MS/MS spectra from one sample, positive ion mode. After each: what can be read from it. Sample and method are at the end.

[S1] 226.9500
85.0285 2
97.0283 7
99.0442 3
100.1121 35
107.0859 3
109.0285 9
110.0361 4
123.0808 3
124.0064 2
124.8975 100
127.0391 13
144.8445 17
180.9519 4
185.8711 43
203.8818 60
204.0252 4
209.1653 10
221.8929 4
Reads as inorganic or metal-containing ion. Estimated probability 0.80. Observed at 0.6 min.

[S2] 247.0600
75.0444 3
98.9843 100 H4O4P+ (C6H12O4 lost)
116.9947 2
155.0105 2
173.0212 39 C3H10O6P+ (C3H6O2 lost)
202.0980 3
247.0563 4 C6H16O8P+ precursor
Tentative composition C6H16O8P+. Estimated probability 0.67. Observed at 0.6 min.
Chance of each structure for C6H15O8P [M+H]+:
  bis(1,3-dihydroxypropan-2-yl) hydrogen phosphate, O=P(O)(OC(CO)CO)OC(CO)CO: 0.18
  glycero-3-phospho-(1'-glycerol), O=P(O)(OCC(O)CO)OCC(O)CO: 0.13
  O=P(O)(OCC(O)CO)OC(CO)CO: 0.05
  not listed: 0.64

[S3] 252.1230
81.0450 3
83.0492 2 C5H7O+ (C8H11NO3 lost)
111.0442 6 C6H7O2+ (C7H11NO2 lost)
122.0715 5
123.0738 3
124.0756 14 C7H10NO+ (C6H8O3 lost)
124.0847 2
125.0911 2
136.0620 1
162.0775 2
192.1019 5 C11H14NO2+ (C2H4O2 lost)
206.1171 2 C12H16NO2+ (CH2O2 lost)
220.1285 2
223.1560 1
224.1592 16
234.1128 12 C13H16NO3+ (H2O lost)
234.1483 2
252.1234 100 C13H18NO4+ precursor
Ion C13H18NO4+, likely [M+H]+ of C13H17NO4; structure open. Estimated probability 0.74. Observed at 0.7 min.

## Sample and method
Source: Pseudo-nitzschia galaxiae
MS platform: Q-Exactive
Study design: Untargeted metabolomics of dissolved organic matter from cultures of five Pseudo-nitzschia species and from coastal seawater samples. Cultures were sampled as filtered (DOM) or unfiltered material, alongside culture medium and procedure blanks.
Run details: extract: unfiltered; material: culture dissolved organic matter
Title: Pseudonitzschia Metabolomes
Repository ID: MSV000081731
